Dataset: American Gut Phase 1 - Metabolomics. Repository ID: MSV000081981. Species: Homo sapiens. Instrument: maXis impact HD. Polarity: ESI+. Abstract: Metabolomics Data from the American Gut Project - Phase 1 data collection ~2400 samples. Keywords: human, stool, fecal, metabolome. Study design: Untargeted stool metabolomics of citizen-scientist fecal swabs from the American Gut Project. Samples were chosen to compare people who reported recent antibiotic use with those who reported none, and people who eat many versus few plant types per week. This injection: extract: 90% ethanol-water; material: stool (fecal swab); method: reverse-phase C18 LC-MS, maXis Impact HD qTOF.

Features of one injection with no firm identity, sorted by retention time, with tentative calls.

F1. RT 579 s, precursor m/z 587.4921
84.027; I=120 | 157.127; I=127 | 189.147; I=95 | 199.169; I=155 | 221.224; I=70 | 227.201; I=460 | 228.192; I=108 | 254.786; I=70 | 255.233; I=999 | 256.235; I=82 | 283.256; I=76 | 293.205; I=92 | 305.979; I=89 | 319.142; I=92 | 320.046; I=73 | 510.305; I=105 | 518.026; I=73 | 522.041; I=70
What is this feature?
Best ion formula, uncertain: C34H67O7+. This scan alone may not settle the call.

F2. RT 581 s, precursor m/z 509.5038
148.121; I=102 | 230.192; I=102 | 253.266; I=217 | 254.246; I=980 <C16H32NO+> | 255.260; I=140 | 256.253; I=140 | 265.241; I=102 | 271.275; I=124 <C16H35N2O+> | 272.270; I=140 | 281.296; I=268 <C18H37N2+> | 282.278; I=689 <C18H36NO+> | 283.261; I=118 | 283.281; I=140 | 299.304; I=335 <C18H39N2O+> | 310.308; I=105 <C20H40NO+ (loss of C12H25NO)> | 506.339; I=124 | 507.351; I=124 | 509.503; I=999 <C32H65N2O2+ (precursor)>
Best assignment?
Best ion formula, uncertain: C32H65N2O2+. Estimated probability 0.58.

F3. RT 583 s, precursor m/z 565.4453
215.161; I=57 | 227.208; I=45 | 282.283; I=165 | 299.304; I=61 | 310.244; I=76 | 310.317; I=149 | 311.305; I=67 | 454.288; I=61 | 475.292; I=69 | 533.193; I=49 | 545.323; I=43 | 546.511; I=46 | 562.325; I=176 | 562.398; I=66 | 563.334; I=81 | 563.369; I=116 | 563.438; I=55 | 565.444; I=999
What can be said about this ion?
Best ion formula, uncertain: C32H62NaO6+. This ion alone may not settle the call.

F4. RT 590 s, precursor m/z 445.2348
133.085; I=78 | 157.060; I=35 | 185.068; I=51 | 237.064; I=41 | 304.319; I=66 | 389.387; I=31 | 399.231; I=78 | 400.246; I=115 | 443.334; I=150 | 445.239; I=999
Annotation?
Mass differences fit CH2O2 to 399.231. Low-mass fragments fit 157.060 C6H9N2O3+.

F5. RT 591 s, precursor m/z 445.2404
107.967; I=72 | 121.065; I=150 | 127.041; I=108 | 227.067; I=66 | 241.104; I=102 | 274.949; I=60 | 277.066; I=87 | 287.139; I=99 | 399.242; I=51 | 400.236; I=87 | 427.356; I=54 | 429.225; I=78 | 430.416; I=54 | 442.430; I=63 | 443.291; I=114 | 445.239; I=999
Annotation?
[M+H]+ of C27H29FN4O; a weak lead is Desmethylastemizole, Oc1ccc(CCN2CCC(Nc3nc4ccccc4n3Cc3ccc(F)cc3)CC2)cc1 or something close to it.

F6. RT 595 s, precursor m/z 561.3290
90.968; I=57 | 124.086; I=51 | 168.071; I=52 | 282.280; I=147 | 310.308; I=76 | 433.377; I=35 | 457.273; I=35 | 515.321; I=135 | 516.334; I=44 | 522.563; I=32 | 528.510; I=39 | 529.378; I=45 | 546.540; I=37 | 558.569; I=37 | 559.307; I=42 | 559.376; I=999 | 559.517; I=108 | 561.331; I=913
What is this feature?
Mass differences fit CH2O2 to 515.321. Low-mass fragments fit 124.086 C6H10N3+.

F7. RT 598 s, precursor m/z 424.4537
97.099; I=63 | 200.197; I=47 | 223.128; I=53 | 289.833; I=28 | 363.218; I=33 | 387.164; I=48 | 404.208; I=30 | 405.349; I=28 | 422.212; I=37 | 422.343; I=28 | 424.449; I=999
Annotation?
Best ion formula, uncertain: C28H58NO+. This scan alone may not settle the call.

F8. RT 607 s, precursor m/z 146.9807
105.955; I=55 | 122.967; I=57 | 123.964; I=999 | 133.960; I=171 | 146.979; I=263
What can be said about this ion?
Reads as inorganic or metal-containing ion. Estimated probability 0.80.

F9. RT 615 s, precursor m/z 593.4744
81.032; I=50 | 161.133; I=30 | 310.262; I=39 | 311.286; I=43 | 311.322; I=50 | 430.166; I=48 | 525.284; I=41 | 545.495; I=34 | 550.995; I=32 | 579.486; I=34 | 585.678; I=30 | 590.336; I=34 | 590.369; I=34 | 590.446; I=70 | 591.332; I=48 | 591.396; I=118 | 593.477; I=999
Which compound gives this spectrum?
Best ion formula, uncertain: C36H65O6+. This scan alone may not settle the call.

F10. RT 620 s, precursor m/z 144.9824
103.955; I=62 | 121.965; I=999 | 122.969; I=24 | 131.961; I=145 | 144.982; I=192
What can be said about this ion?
Reads as inorganic or metal-containing ion. Estimated probability 0.80.

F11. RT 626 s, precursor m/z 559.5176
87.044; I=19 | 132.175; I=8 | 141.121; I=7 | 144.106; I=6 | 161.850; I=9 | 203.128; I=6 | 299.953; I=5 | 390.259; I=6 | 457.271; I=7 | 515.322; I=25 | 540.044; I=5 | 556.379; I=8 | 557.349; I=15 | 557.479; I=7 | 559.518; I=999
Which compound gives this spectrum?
Best ion formula, uncertain: C34H68N2NaO2+. This ion alone may not settle the call.

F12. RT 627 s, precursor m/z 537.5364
281.293; I=189 <C18H37N2+> | 282.279; I=999 <C18H36NO+> | 283.283; I=238 | 284.280; I=21 | 299.305; I=250 <C18H39N2O+> | 300.311; I=45 | 537.536; I=570 <C34H69N2O2+ (precursor)>
Annotation?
[M+H]+ of C34H68N2O2; a weak lead is N-[2-(hexadecanoylamino)ethyl]hexadecanamide, CCCCCCCCCCCCCCCC(=O)NCCNC(=O)CCCCCCCCCCCCCCC or something close to it. Estimated probability 0.68.
Chance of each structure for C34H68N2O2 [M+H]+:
0.68 N-[2-(hexadecanoylamino)ethyl]hexadecanamide, CCCCCCCCCCCCCCCC(=O)NCCNC(=O)CCCCCCCCCCCCCCC
0.32 not listed
